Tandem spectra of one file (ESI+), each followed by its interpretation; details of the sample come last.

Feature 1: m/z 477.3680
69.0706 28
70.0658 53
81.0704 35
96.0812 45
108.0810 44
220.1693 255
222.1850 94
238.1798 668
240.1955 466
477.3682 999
[M+H]+ of C28H48N2O4, probably Dehydrocarpaine I, CC1=NC2CCCCCCCC(=O)OC3CCC(CCCCCCCC(=O)OC1CC2)NC3C. Energy setting: 27.5.
Chance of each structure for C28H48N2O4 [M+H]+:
- Dehydrocarpaine I, CC1=NC2CCCCCCCC(=O)OC3CCC(CCCCCCCC(=O)OC1CC2)NC3C (72%)
- something else (28%)
Assigned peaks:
- 69.0706 C5H9+
- 70.0658 C4H8N+
- 81.0704 C6H9+
- 96.0812 C6H10N+
- 108.0810 C7H10N+
- 220.1693 C14H22NO+
- 222.1850 C14H24NO+
- 238.1798 C14H24NO2+
- 240.1955 C14H26NO2+
- 477.3682 C28H49N2O4+ (precursor)

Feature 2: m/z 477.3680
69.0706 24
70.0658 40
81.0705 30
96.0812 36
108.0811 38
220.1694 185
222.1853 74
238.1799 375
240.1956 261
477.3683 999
[M+H]+ of C28H48N2O4, probably Dehydrocarpaine I, CC1=NC2CCCCCCCC(=O)OC3CCC(CCCCCCCC(=O)OC1CC2)NC3C. Energy setting: 27.5.
Chance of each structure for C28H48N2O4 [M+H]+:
- Dehydrocarpaine I, CC1=NC2CCCCCCCC(=O)OC3CCC(CCCCCCCC(=O)OC1CC2)NC3C (72%)
- something else (28%)
Assigned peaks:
- 69.0706 C5H9+
- 70.0658 C4H8N+
- 81.0705 C6H9+
- 96.0812 C6H10N+
- 108.0811 C7H10N+
- 220.1694 C14H22NO+
- 222.1853 C14H24NO+
- 238.1799 C14H24NO2+
- 240.1956 C14H26NO2+
- 477.3683 C28H49N2O4+ (precursor)

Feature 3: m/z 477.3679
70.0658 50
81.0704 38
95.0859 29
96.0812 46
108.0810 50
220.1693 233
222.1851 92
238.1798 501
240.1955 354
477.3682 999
[M+H]+ of C28H48N2O4, probably Dehydrocarpaine I, CC1=NC2CCCCCCCC(=O)OC3CCC(CCCCCCCC(=O)OC1CC2)NC3C. Energy setting: 27.5.
Chance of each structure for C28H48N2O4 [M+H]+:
- Dehydrocarpaine I, CC1=NC2CCCCCCCC(=O)OC3CCC(CCCCCCCC(=O)OC1CC2)NC3C (72%)
- something else (28%)
Assigned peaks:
- 70.0658 C4H8N+
- 81.0704 C6H9+
- 95.0859 C7H11+
- 96.0812 C6H10N+
- 108.0810 C7H10N+
- 220.1693 C14H22NO+
- 222.1851 C14H24NO+
- 238.1798 C14H24NO2+
- 240.1955 C14H26NO2+
- 477.3682 C28H49N2O4+ (precursor)

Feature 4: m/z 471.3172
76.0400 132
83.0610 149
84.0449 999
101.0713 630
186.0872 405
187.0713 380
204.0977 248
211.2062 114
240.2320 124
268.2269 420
Tentative composition C23H43N4O6+. Energy setting: 27.5.
Assigned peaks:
- 76.0400 C2H6NO2+
- 83.0610 C4H7N2+
- 84.0449 C4H6NO+
- 101.0713 C4H9N2O+
- 186.0872 C7H12N3O3+
- 187.0713 C7H11N2O4+
- 204.0977 C7H14N3O4+
- 211.2062 C14H27O+
- 240.2320 C15H30NO+
- 268.2269 C16H30NO2+

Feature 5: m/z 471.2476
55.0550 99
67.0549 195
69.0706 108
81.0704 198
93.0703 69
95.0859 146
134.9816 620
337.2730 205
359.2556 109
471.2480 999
[M+Na]+ of C22H41O7P; a weak lead is CCCCCC=CCC=CCCCCCCCC(=O)OCC(O)COP(=O)(O)OC or something close to it. Likely class: Glycerophospholipids. Energy setting: 27.5.
Chance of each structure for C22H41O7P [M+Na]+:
- CCCCCC=CCC=CCCCCCCCC(=O)OCC(O)COP(=O)(O)OC (57%)
- CCCCCC=CCC=CCCCCCCCC(=O)OC(CO)COP(=O)(O)OC (in silico) (4%)
- something else (39%)
Assigned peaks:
- 55.0550 C4H7+
- 67.0549 C5H7+
- 69.0706 C5H9+
- 81.0704 C6H9+
- 93.0703 C7H9+
- 95.0859 C7H11+
- 134.9816 CH5NaO4P+
- 359.2556 C21H36NaO3+
- 471.2480 C22H41NaO7P+ (precursor)

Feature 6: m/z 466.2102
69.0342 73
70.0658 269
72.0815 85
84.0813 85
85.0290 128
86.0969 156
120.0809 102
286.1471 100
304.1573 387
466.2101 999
Mass differences fit C6H10O5 to 304.1573, C6H12O6 to 286.1471. Fragments with one fitting formula: 120.0809 C8H10N+, 86.0969 C5H12N+, 85.0290 C4H5O2+, 84.0813 C5H10N+, 72.0815 C4H10N+, 70.0658 C4H8N+, 69.0342 C4H5O+. Formula candidates: C22H33N3O6P+ 0.19. Energy setting: 27.5.

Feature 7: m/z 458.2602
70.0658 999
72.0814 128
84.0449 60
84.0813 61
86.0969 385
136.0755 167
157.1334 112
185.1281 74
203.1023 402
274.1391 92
[M+H]+ of C20H35N5O7; a weak lead is CC(C)CC(NC(=O)C(C)NC(=O)C1CCCN1C(=O)C(N)CO)C(=O)NC(C)C(=O)O or something close to it. Energy setting: 27.5.
Assigned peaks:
- 70.0658 C4H8N+
- 72.0814 C4H10N+
- 84.0449 C4H6NO+
- 84.0813 C5H10N+
- 86.0969 C5H12N+
- 136.0755 C8H10NO+
- 157.1334 C8H17N2O+
- 185.1281 C9H17N2O2+
- 203.1023 C8H15N2O4+
- 274.1391 C11H20N3O5+

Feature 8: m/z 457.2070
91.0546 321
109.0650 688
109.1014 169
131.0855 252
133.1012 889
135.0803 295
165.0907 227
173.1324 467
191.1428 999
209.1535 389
Mass differences fit C12H20O10 to 133.1012. Fragments with one fitting formula: 173.1324 C13H17+, 133.1012 C10H13+, 131.0855 C10H11+, 109.1014 C8H13+, 109.0650 C7H9O+, 91.0546 C7H7+. Formula candidates: C23H29N4O6+ 0.16. Energy setting: 27.5.

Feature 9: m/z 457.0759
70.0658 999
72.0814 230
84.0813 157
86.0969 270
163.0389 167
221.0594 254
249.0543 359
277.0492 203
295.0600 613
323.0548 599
Fragments with one fitting formula: 86.0969 C5H12N+, 84.0813 C5H10N+, 72.0814 C4H10N+, 70.0658 C4H8N+. Energy setting: 27.5.

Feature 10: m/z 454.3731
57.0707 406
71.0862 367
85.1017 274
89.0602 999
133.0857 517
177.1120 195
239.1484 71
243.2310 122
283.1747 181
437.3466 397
[M+NH4]+ of C23H48O7; a weak lead is CCCCCCCCCCCOCCOCCOCCOCCOCCOCCO or something close to it. Energy setting: 27.5.
Chance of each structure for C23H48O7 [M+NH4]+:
- CCCCCCCCCCCOCCOCCOCCOCCOCCOCCO (66%)
- something else (34%)
Assigned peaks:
- 57.0707 C4H9+
- 71.0862 C5H11+
- 85.1017 C6H13+
- 89.0602 C4H9O2+
- 133.0857 C6H13O3+
- 177.1120 C8H17O4+
- 239.1484 C10H23O6+
- 243.2310 C15H31O2+
- 283.1747 C12H27O7+
- 437.3466 C23H49O7+

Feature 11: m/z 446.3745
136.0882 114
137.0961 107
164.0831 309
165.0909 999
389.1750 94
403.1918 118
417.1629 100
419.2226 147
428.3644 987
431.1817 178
Mass differences fit H2O to 428.3644. Formula candidates: C27H48N3O2+ 0.82. If right, neutral C27H47N3O2, [M+H]+. If C27H48N3O2+: main product ions: 428.3644 C27H46N3O+, 165.0909 C10H13O2+, 137.0961 C9H13O+. Energy setting: 27.5.

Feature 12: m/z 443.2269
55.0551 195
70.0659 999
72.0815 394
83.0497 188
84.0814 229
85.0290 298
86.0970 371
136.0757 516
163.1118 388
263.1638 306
Mass differences fit C6H12O6 to 263.1638. Fragments with one fitting formula: 86.0970 C5H12N+, 85.0290 C4H5O2+, 84.0814 C5H10N+, 83.0497 C5H7O+, 72.0815 C4H10N+, 70.0659 C4H8N+, 55.0551 C4H7+. Energy setting: 27.5.

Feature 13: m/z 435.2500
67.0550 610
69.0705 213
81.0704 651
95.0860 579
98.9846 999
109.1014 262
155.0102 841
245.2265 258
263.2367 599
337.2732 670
Tentatively the lipid LPA 18:2 (C21H39O7P, [M+H]+). Energy setting: 27.5.
Assigned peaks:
- 67.0550 C5H7+
- 69.0705 C5H9+
- 81.0704 C6H9+
- 95.0860 C7H11+
- 98.9846 H4O4P+
- 109.1014 C8H13+
- 155.0102 C3H8O5P+
- 245.2265 C18H29+
- 263.2367 C18H31O+
- 337.2732 C21H37O3+

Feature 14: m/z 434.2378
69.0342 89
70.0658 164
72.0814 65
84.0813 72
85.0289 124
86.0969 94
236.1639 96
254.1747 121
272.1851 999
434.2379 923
Likely formula C20H35NO9 ([M+H]+, ion C20H36NO9+). Energy setting: 27.5.
Assigned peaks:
- 69.0342 C4H5O+
- 70.0658 C4H8N+
- 72.0814 C4H10N+
- 84.0813 C5H10N+
- 85.0289 C4H5O2+
- 86.0969 C5H12N+
- 236.1639 C14H22NO2+
- 254.1747 C14H24NO3+
- 272.1851 C14H26NO4+
- 434.2379 C20H36NO9+ (precursor)

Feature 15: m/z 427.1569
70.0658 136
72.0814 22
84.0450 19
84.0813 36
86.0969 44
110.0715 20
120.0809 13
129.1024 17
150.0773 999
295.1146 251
[M+H]+ of C16H22N6O8; best candidate, uncertain: CC(O)C(NC(=O)N(C)c1ncnc2c1ncn2C1OC(CO)C(O)C1O)C(=O)O. Energy setting: 27.5.
Chance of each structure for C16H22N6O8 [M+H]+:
- CC(O)C(NC(=O)N(C)c1ncnc2c1ncn2C1OC(CO)C(O)C1O)C(=O)O (68%)
- CN(C(=O)NC1OCC(O)C1O)c1ncnc2c1ncn2C1OC(CO)C(O)C1O (4%)
- CC(O)C(NC(=O)N(C)c1ncnc2c1ncn2C1(CO)OCC(O)C1O)C(=O)O (3%)
- something else (25%)
Assigned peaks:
- 70.0658 C4H8N+
- 86.0969 C5H12N+

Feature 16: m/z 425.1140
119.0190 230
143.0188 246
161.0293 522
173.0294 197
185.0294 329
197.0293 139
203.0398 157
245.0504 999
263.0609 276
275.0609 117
Mass differences fit C6H10O5 to 263.0609, C6H12O6 to 245.0504. Energy setting: 27.5.

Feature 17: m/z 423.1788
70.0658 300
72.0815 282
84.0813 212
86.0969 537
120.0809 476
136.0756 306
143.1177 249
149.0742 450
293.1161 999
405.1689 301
Likely formula C17H30N2O8S ([M+H]+, ion C17H31N2O8S+). Energy setting: 27.5.
Assigned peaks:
- 70.0658 C4H8N+
- 72.0815 C4H10N+
- 84.0813 C5H10N+
- 86.0969 C5H12N+
- 120.0809 C8H10N+
- 136.0756 C8H10NO+
- 143.1177 C7H15N2O+
- 149.0742 C5H13N2OS+
- 293.1161 C11H21N2O5S+
- 405.1689 C17H29N2O7S+

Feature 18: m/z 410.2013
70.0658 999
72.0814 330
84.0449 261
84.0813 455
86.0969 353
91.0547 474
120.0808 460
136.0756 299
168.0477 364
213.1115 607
Mass differences fit C12H20O10 to 86.0969. Fragments with one fitting formula: 120.0808 C8H10N+, 91.0547 C7H7+, 86.0969 C5H12N+, 84.0813 C5H10N+, 84.0449 C4H6NO+, 72.0814 C4H10N+, 70.0658 C4H8N+. Energy setting: 27.5.

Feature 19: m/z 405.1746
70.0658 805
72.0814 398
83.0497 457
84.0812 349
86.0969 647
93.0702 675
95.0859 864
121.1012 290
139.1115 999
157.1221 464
Fragments with one fitting formula: 121.1012 C9H13+, 95.0859 C7H11+, 93.0702 C7H9+, 86.0969 C5H12N+, 84.0812 C5H10N+, 83.0497 C5H7O+, 72.0814 C4H10N+, 70.0658 C4H8N+. Energy setting: 27.5.

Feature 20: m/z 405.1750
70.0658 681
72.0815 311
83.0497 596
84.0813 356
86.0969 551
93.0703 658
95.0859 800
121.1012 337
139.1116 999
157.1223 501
Fragments with one fitting formula: 121.1012 C9H13+, 95.0859 C7H11+, 93.0703 C7H9+, 86.0969 C5H12N+, 84.0813 C5H10N+, 83.0497 C5H7O+, 72.0815 C4H10N+, 70.0658 C4H8N+. Energy setting: 27.5.

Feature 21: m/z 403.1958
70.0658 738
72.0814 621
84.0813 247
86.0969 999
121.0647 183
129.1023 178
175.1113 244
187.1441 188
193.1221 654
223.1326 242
Mass differences fit C6H12O6 to 223.1326. Fragments with one fitting formula: 86.0969 C5H12N+, 84.0813 C5H10N+, 72.0814 C4H10N+, 70.0658 C4H8N+. Energy setting: 27.5.

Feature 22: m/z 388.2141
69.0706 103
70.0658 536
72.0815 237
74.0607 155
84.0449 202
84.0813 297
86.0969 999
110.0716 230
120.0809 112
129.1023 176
Fragments with one fitting formula: 120.0809 C8H10N+, 86.0969 C5H12N+, 84.0813 C5H10N+, 84.0449 C4H6NO+, 74.0607 C3H8NO+, 72.0815 C4H10N+, 70.0658 C4H8N+, 69.0706 C5H9+. Energy setting: 27.5.

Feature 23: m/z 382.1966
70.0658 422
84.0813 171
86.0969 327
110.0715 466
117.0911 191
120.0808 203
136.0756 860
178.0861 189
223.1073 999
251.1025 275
[M+H]+ of C18H27N3O6; a weak lead is Ser-Tyr-Ile, CCC(C)C(NC(=O)C(Cc1ccc(O)cc1)NC(=O)C(N)CO)C(=O)O or something close to it. Energy setting: 27.5.
Chance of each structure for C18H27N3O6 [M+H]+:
- Ser-Tyr-Ile, CCC(C)C(NC(=O)C(Cc1ccc(O)cc1)NC(=O)C(N)CO)C(=O)O (17%)
- Ser-Tyr-Leu, CC(C)CC(NC(=O)C(Cc1ccc(O)cc1)NC(=O)C(N)CO)C(=O)O (13%)
- something else (70%)
Assigned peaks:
- 70.0658 C4H8N+
- 84.0813 C5H10N+
- 86.0969 C5H12N+
- 110.0715 C5H8N3+
- 117.0911 C6H13O2+
- 120.0808 C8H10N+
- 136.0756 C8H10NO+
- 178.0861 C10H12NO2+
- 223.1073 C11H15N2O3+
- 251.1025 C12H15N2O4+

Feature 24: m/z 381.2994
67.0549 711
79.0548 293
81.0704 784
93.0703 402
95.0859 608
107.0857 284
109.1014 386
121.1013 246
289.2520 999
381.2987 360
Likely formula C23H40O4 ([M+H]+, ion C23H41O4+). Energy setting: 27.5.
Assigned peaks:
- 67.0549 C5H7+
- 79.0548 C6H7+
- 81.0704 C6H9+
- 93.0703 C7H9+
- 95.0859 C7H11+
- 107.0857 C8H11+
- 109.1014 C8H13+
- 121.1013 C9H13+
- 289.2520 C20H33O+
- 381.2987 C23H41O4+ (precursor)

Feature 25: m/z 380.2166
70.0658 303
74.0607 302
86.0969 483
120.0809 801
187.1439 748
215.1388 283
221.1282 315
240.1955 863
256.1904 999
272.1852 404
Fragments with one fitting formula: 120.0809 C8H10N+, 86.0969 C5H12N+, 74.0607 C3H8NO+, 70.0658 C4H8N+. Formula candidates: C19H30N3O5+ 0.14. Energy setting: 27.5.

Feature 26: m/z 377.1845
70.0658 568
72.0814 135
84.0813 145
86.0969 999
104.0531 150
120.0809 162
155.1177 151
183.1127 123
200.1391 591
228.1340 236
Formula candidates: C15H29N4O5S+ 0.59. If right, neutral C15H28N4O5S, [M+H]+. If C15H29N4O5S+: main product ions: 228.1340 C10H18N3O3+, 200.1391 C9H18N3O2+, 183.1127 C9H15N2O2+, 155.1177 C8H15N2O+, 120.0809 C8H10N+, 104.0531 C4H10NS+, 86.0969 C5H12N+, 84.0813 C5H10N+, 72.0814 C4H10N+, 70.0658 C4H8N+. Energy setting: 27.5.

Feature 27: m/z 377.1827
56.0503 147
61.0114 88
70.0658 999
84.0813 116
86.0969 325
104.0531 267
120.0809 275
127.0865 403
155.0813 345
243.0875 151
Fragments with one fitting formula: 120.0809 C8H10N+, 86.0969 C5H12N+, 84.0813 C5H10N+, 70.0658 C4H8N+, 56.0503 C3H6N+. Energy setting: 27.5.

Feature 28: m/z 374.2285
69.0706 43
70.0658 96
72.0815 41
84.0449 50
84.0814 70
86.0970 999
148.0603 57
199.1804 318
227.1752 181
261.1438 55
[M+H]+ of C17H31N3O6; a weak lead is Ile-Ile-Glu, CCC(C)C(N)C(=O)NC(C(=O)NC(CCC(=O)O)C(=O)O)C(C)CC or something close to it. Energy setting: 27.5.
Chance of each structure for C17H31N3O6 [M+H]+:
- Ile-Ile-Glu, CCC(C)C(N)C(=O)NC(C(=O)NC(CCC(=O)O)C(=O)O)C(C)CC (17%)
- Leu-Leu-Glu, CC(C)CC(N)C(=O)NC(CC(C)C)C(=O)NC(CCC(=O)O)C(=O)O (10%)
- Ile-Leu-Glu, CCC(C)C(N)C(=O)NC(CC(C)C)C(=O)NC(CCC(=O)O)C(=O)O (7%)
- Leu-Ile-Glu, CCC(C)C(NC(=O)C(N)CC(C)C)C(=O)NC(CCC(=O)O)C(=O)O (5%)
- something else (61%)
Assigned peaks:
- 69.0706 C5H9+
- 70.0658 C4H8N+
- 72.0815 C4H10N+
- 84.0449 C4H6NO+
- 84.0814 C5H10N+
- 86.0970 C5H12N+
- 148.0603 C5H10NO4+
- 199.1804 C11H23N2O+
- 227.1752 C12H23N2O2+
- 261.1438 C11H21N2O5+

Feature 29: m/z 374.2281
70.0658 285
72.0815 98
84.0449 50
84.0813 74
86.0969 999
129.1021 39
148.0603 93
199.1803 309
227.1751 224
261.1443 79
[M+H]+ of C17H31N3O6; a weak lead is Ile-Ile-Glu, CCC(C)C(N)C(=O)NC(C(=O)NC(CCC(=O)O)C(=O)O)C(C)CC or something close to it. Energy setting: 27.5.
Chance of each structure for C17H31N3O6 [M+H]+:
- Ile-Ile-Glu, CCC(C)C(N)C(=O)NC(C(=O)NC(CCC(=O)O)C(=O)O)C(C)CC (17%)
- Leu-Leu-Glu, CC(C)CC(N)C(=O)NC(CC(C)C)C(=O)NC(CCC(=O)O)C(=O)O (10%)
- Ile-Leu-Glu, CCC(C)C(N)C(=O)NC(CC(C)C)C(=O)NC(CCC(=O)O)C(=O)O (7%)
- Leu-Ile-Glu, CCC(C)C(NC(=O)C(N)CC(C)C)C(=O)NC(CCC(=O)O)C(=O)O (5%)
- something else (61%)
Assigned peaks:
- 70.0658 C4H8N+
- 72.0815 C4H10N+
- 84.0449 C4H6NO+
- 84.0813 C5H10N+
- 86.0969 C5H12N+
- 148.0603 C5H10NO4+
- 199.1803 C11H23N2O+
- 227.1751 C12H23N2O2+
- 261.1443 C11H21N2O5+

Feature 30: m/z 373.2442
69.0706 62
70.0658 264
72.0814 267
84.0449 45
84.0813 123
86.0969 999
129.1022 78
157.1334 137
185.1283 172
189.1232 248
[M+H]+ of C17H32N4O5; a weak lead is CCC(C)C(NC(=O)C(C)NC(=O)C(N)C(C)C)C(=O)NC(C)C(=O)O or something close to it. Energy setting: 27.5.
Assigned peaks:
- 69.0706 C5H9+
- 70.0658 C4H8N+
- 72.0814 C4H10N+
- 84.0449 C4H6NO+
- 84.0813 C5H10N+
- 86.0969 C5H12N+
- 129.1022 C6H13N2O+
- 157.1334 C8H17N2O+
- 185.1283 C9H17N2O2+
- 189.1232 C8H17N2O3+

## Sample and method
Study organism: Carica papaya
Mass spectrometer: Q Exactive
Title: Reference metabolome of Carica papaya, several tissues, redundant spectra removed
